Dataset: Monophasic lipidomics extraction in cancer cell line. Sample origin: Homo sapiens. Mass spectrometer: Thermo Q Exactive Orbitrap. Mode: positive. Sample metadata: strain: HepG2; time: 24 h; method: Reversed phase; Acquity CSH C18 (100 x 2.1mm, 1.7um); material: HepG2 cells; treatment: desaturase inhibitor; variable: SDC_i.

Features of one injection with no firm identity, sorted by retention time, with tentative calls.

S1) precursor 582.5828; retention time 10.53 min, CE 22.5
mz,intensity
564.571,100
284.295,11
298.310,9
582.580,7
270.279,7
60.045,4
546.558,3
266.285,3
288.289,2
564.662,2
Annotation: A weak lead: Cer 37:0;O2, C37H75NO3, [M+H]+. Estimated probability 0.54.
Peak assignments: 270.279: C17H36NO+ | 284.295: C18H38NO+ | 298.310: C19H40NO+ | 564.571: C37H74NO2+ (loss of H2O) | 582.580: C37H76NO3+ (precursor)

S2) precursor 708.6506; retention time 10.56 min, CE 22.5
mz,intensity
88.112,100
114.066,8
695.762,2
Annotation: Ion formula probably C44H86NO5+. Estimated probability 0.66.
Peak assignments: 88.112: C5H14N+

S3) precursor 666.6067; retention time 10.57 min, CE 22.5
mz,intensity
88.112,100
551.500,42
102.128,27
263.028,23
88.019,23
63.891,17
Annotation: Fragments with one fitting formula: 102.128 C6H16N+, 88.112 C5H14N+. Formula: undetermined. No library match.

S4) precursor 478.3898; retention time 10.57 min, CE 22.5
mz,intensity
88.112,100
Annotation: The ion is C29H52NO4+. Estimated probability 0.97.
Peak assignments: 88.112: C5H14N+

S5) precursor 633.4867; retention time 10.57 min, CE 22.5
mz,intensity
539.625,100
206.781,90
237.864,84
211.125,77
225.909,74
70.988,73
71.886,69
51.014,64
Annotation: The ion is C37H70KO5+. This ion alone may not settle the call. Much of the strong signal is not assigned to this ion.

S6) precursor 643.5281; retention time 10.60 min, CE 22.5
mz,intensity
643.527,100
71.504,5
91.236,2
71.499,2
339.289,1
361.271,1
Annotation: The ion is C39H72NaO5+.

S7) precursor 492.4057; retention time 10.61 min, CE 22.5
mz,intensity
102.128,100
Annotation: Ion formula probably C30H54NO4+. Estimated probability 0.66.
Peak assignments: 102.128: C6H16N+

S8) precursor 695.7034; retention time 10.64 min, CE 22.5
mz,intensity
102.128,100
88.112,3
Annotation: Fragments with one fitting formula: 102.128 C6H16N+. Formula candidates: C44H91N2O3+ 0.86. Top candidate: [M+H]+ of C44H90N2O3. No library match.

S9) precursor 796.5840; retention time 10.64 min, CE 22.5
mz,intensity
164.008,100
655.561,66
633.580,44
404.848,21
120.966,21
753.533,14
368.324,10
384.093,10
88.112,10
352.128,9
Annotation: Ion formula probably C43H84NNaO8P+. Estimated probability 0.71.
Peak assignments: 88.112: C5H14N+ | 164.008: C2H8NNaO4P+ | 655.561: C41H76NaO4+

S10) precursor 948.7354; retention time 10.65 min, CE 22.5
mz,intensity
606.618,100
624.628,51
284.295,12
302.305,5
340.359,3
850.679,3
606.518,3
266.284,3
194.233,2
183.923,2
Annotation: A weak lead: Hex2Cer 40:0;O2, C52H101NO13, [M+H]+. Estimated probability 0.55.
Peak assignments: 284.295: C18H38NO+ | 302.305: C18H40NO2+ | 606.618: C40H80NO2+ | 624.628: C40H82NO3+

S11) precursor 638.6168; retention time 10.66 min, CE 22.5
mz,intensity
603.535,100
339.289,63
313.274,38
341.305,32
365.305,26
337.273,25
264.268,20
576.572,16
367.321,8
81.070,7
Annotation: Fragments with one fitting formula: 81.070 C6H9+. Formula: undetermined. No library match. The spectrum may be mixed.

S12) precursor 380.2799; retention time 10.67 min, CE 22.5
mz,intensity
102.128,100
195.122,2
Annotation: Ion formula probably C22H38NO4+. This scan alone may not settle the call. Estimated probability 0.82.
Peak assignments: 102.128: C6H16N+

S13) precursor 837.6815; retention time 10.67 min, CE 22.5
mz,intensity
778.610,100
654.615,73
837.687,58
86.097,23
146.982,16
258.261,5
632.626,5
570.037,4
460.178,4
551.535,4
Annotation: Likely the lipid SM 42:1;O2 (C47H95N2O6P, [M+Na]+). Estimated probability 0.83.
Peak assignments: 86.097: C5H12N+ | 146.982: C2H5NaO4P+ | 778.610: C44H86NNaO6P+ (loss of C3H9N) | 837.687: C47H95N2NaO6P+ (precursor)

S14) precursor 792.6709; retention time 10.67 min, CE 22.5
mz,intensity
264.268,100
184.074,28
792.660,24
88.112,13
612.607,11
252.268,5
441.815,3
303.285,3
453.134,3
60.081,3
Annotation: C48H90NO7+; most likely C48H91NO8 as [M+H-H2O]+. No structure assigned. Estimated probability 0.89.
Peak assignments: 88.112: C5H14N+ | 184.074: C9H12O4+• | 252.268: C17H34N+ | 264.268: C18H34N+ | 612.607: C42H78NO+

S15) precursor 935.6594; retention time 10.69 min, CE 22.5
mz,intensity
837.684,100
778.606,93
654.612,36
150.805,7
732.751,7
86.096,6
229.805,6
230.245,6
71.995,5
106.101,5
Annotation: Precursor loses H3PO4 to 837.684. Fragments with one fitting formula: 86.096 C5H12N+. Formula: undetermined. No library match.

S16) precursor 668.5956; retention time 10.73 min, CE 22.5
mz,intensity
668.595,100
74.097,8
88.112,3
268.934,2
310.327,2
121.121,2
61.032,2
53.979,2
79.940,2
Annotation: The ion is C42H79NNaO3+. This ion alone may not settle the call.

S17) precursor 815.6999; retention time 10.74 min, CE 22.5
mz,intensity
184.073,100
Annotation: C47H96N2O6P+; most likely C47H95N2O6P as [M+H]+. No structure assigned. Estimated probability 0.90.
Peak assignments: 184.073: C5H15NO4P+

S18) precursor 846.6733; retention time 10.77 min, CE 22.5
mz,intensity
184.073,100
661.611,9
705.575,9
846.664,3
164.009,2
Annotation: Ion formula probably C49H94NNaO6P+. This ion alone may not settle the call. Estimated probability 0.81.

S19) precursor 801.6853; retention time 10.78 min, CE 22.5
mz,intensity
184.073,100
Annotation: Likely the lipid SM 41:1;O2 (C46H93N2O6P, [M+H]+). Estimated probability 0.82.
Peak assignments: 184.073: C5H15NO4P+

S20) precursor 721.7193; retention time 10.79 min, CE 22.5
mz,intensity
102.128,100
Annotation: Fragments with one fitting formula: 102.128 C6H16N+. Formula candidates: C46H93N2O3+ 0.29. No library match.

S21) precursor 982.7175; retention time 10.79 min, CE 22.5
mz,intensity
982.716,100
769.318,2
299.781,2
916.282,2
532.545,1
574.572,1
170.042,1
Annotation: The ion is C53H101NNaO13+. This ion alone may not settle the call.

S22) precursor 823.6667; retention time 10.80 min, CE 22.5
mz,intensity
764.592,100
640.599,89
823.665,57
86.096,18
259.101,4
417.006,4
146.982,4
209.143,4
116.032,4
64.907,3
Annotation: C46H93N2NaO6P+; most likely C46H93N2O6P as [M+Na]+. No structure assigned. Likely class: Sphingolipids. Estimated probability 0.89.
Peak assignments: 86.096: C5H12N+ | 764.592: C43H84NNaO6P+ (loss of C3H9N) | 823.665: C46H93N2NaO6P+ (precursor)

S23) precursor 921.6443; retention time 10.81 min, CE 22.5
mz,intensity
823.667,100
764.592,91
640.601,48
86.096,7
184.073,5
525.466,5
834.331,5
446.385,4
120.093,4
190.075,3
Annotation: Precursor loses H3PO4 to 823.667. Fragments with one fitting formula: 86.096 C5H12N+. Formula: undetermined. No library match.

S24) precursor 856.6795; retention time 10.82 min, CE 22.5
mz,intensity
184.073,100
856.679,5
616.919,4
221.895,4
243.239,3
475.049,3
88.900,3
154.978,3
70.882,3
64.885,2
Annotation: Ion formula probably C49H95NO8P+. Likely class: Glycerophospholipids. Estimated probability 0.84.
Peak assignments: 184.073: C5H15NO4P+ | 856.679: C49H95NO8P+ (precursor)

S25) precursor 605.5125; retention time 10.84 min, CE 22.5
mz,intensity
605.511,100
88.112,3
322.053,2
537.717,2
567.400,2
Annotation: The ion is C36H70NaO5+. This ion alone may not settle the call.

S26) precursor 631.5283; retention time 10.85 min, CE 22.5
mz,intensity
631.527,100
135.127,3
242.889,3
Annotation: The ion is C38H72NaO5+. This ion alone may not settle the call.

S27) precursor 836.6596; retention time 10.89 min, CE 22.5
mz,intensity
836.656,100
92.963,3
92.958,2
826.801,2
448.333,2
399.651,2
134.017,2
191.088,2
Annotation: The ion is C47H91NNaO9+. This ion alone may not settle the call.

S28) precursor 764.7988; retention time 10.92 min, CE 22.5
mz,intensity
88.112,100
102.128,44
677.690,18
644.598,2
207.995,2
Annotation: Fragments with one fitting formula: 102.128 C6H16N+, 88.112 C5H14N+. Formula: undetermined. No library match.

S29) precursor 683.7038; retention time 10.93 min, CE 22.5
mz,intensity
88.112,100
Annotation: Fragments with one fitting formula: 88.112 C5H14N+. Formula candidates: C43H91N2O3+ 0.58. Top candidate: [M+H]+ of C43H90N2O3. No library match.

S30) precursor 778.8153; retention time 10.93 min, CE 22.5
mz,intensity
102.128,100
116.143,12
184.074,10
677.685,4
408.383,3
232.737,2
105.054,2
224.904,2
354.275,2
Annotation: Fragments with one fitting formula: 116.143 C7H18N+, 102.128 C6H16N+. Formula: undetermined. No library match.
